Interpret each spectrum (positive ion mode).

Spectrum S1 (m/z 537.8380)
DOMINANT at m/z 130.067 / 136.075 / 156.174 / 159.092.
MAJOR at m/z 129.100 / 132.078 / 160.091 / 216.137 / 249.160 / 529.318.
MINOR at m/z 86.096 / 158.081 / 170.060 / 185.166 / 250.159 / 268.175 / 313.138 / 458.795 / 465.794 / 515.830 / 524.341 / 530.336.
Fragments with one fitting formula: 156.174 C10H22N+, 86.096 C5H12N+. RT 5.3 min.

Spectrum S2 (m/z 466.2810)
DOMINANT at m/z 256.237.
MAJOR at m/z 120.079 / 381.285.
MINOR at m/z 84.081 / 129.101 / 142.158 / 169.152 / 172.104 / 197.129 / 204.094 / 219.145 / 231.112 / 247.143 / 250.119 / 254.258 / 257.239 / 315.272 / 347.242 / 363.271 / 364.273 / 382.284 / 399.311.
Fragments with one fitting formula: 142.158 C9H20N+, 84.081 C5H10N+. RT 4.8 min.

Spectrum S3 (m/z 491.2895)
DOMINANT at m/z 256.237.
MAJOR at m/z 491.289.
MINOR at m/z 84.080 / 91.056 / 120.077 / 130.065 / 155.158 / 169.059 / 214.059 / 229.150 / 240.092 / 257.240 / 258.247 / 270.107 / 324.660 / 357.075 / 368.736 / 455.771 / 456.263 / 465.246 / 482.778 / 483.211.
Fragments with one fitting formula: 84.080 C5H10N+. RT 5.0 min.

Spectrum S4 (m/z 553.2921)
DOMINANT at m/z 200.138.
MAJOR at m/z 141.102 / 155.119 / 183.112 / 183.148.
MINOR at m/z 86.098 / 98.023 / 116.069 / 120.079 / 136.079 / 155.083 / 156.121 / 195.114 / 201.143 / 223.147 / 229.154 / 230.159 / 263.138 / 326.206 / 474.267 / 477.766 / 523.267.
Fragments with one fitting formula: 116.069 C5H10NO2+, 86.098 C5H12N+. RT 4.4 min.

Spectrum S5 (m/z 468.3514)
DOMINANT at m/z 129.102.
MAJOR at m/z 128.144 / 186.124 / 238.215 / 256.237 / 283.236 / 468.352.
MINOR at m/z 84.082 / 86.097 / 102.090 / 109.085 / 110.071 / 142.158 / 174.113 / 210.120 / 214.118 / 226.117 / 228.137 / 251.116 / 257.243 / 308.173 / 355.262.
Fragments with one fitting formula: 142.158 C9H20N+, 128.144 C8H18N+, 86.097 C5H12N+, 84.082 C5H10N+. RT 4.7 min.

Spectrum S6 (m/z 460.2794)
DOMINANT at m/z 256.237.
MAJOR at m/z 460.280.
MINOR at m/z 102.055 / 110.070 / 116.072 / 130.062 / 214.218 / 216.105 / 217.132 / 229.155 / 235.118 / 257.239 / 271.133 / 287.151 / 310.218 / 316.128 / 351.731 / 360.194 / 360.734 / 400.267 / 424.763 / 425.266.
Tentative formulas, best first: C21H44NNaO6P+ (score 0.11, explains 80%). Fragments with one fitting formula: 116.072 C5H10NO2+, 102.055 C4H8NO2+. RT 4.6 min.

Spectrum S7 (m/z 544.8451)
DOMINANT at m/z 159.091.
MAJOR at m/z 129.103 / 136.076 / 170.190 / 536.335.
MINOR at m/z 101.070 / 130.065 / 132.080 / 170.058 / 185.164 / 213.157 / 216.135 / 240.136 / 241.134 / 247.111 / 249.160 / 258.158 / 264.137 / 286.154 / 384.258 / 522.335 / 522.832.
Fragments with one fitting formula: 170.190 C11H24N+, 101.070 C4H9N2O+. RT 5.5 min.

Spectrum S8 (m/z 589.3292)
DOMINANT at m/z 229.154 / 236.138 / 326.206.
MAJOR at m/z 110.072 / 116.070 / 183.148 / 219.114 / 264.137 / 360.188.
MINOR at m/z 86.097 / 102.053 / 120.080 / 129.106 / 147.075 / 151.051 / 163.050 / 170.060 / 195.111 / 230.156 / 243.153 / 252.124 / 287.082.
Fragments with one fitting formula: 116.070 C5H10NO2+, 86.097 C5H12N+. RT 4.5 min.

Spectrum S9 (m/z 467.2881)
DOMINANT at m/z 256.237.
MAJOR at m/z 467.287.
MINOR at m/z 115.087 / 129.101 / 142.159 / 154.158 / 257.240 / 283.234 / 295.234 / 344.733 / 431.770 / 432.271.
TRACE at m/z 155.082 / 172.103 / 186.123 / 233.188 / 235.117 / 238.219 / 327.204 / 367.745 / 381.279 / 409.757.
Fragments with one fitting formula: 154.158 C10H20N+, 142.159 C9H20N+, 115.087 C5H11N2O+. RT 4.8 min.

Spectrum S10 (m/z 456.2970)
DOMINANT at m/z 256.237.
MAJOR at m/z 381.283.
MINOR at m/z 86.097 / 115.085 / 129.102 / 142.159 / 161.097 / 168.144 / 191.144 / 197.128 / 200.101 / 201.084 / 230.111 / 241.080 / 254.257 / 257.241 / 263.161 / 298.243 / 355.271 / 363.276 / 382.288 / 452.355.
Fragments with one fitting formula: 142.159 C9H20N+, 86.097 C5H12N+. RT 4.7 min.

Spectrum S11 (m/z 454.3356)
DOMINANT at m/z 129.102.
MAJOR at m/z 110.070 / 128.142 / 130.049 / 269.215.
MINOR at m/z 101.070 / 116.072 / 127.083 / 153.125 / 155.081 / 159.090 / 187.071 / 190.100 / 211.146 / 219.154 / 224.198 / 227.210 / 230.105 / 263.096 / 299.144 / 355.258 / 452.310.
Fragments with one fitting formula: 128.142 C8H18N+, 116.072 C5H10NO2+, 101.070 C4H9N2O+. RT 4.5 min.

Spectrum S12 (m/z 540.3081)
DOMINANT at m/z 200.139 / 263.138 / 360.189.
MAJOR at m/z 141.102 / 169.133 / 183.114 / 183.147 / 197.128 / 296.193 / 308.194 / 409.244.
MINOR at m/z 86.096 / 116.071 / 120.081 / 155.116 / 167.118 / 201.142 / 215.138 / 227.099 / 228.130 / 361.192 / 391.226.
Fragments with one fitting formula: 116.071 C5H10NO2+, 86.096 C5H12N+. RT 4.4 min.

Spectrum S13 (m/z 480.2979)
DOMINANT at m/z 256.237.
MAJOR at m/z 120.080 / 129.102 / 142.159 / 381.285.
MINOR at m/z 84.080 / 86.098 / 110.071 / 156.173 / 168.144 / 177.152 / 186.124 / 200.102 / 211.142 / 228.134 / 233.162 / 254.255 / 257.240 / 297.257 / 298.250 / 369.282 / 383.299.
Fragments with one fitting formula: 142.159 C9H20N+, 86.098 C5H12N+, 84.080 C5H10N+. RT 5.0 min.

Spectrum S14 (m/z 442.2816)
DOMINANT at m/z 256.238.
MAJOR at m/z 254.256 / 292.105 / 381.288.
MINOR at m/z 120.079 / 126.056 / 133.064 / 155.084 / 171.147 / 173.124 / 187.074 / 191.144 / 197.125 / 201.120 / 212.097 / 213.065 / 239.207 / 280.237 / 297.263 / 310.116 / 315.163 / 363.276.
Not annotated. RT 4.6 min.

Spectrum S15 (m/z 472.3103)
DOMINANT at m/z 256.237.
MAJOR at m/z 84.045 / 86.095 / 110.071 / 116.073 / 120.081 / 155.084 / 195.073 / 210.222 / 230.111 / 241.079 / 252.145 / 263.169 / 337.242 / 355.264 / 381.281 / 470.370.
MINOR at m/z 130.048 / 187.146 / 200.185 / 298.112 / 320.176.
Fragments with one fitting formula: 86.095 C5H12N+, 84.045 C4H6NO+. RT 4.7 min.

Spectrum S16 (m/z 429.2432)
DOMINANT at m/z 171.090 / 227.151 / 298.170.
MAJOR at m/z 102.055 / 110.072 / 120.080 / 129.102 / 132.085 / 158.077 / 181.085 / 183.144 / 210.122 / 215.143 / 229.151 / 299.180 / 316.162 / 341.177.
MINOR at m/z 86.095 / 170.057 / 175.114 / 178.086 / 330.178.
Fragments with one fitting formula: 102.055 C4H8NO2+, 86.095 C5H12N+. RT 4.2 min.

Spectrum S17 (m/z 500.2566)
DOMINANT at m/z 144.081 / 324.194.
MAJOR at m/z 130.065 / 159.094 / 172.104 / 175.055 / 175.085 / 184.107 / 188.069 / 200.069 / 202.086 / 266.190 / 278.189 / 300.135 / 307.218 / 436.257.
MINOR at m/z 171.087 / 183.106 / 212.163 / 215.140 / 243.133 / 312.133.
Unassigned. RT 5.6 min.

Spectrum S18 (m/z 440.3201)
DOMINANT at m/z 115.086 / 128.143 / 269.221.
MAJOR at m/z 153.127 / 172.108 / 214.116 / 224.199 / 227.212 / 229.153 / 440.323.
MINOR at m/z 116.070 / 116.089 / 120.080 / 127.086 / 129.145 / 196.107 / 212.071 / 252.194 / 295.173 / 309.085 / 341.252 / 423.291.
Losses from the precursor: NH3 to 423.291. Fragments with one fitting formula: 128.143 C8H18N+, 116.070 C5H10NO2+, 115.086 C5H11N2O+. RT 4.5 min.

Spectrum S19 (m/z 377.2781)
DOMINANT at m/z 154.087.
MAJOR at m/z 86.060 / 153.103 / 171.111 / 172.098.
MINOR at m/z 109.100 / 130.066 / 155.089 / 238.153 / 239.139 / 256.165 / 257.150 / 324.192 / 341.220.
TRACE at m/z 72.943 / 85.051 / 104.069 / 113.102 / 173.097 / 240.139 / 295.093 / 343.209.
Tentative formulas, best first: C22H37N2O3+ (score 0.34, explains 65%). Fragments with one fitting formula: 86.060 C4H8NO+. RT 6.1 min.

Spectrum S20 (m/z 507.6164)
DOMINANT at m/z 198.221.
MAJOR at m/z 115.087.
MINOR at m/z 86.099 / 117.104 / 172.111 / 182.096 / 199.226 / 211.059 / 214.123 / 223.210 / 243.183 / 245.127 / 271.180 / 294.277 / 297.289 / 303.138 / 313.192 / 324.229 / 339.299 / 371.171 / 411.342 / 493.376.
Fragments with one fitting formula: 117.104 C5H13N2O+, 115.087 C5H11N2O+. RT 5.8 min.

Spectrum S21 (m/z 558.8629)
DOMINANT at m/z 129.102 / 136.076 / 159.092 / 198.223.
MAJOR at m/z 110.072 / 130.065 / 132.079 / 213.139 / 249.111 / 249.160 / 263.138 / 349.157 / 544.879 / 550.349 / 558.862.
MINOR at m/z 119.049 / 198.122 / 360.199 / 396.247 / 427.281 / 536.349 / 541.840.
Losses from the precursor: NH3 to 541.840. RT 6.1 min.

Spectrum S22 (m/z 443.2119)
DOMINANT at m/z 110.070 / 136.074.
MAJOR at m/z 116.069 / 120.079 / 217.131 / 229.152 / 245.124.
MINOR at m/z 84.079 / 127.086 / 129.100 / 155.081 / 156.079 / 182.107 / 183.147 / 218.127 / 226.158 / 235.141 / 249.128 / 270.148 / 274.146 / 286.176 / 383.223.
Fragments with one fitting formula: 116.069 C5H10NO2+, 84.079 C5H10N+. RT 4.2 min.

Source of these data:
Source given for the study: environmental samples
MS platform: maXis
Preparation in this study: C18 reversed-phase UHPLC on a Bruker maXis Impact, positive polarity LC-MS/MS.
Sample metadata: material: bacterial isolate; setting: cave
Title: Cave Bacteria Metabolic Profiling
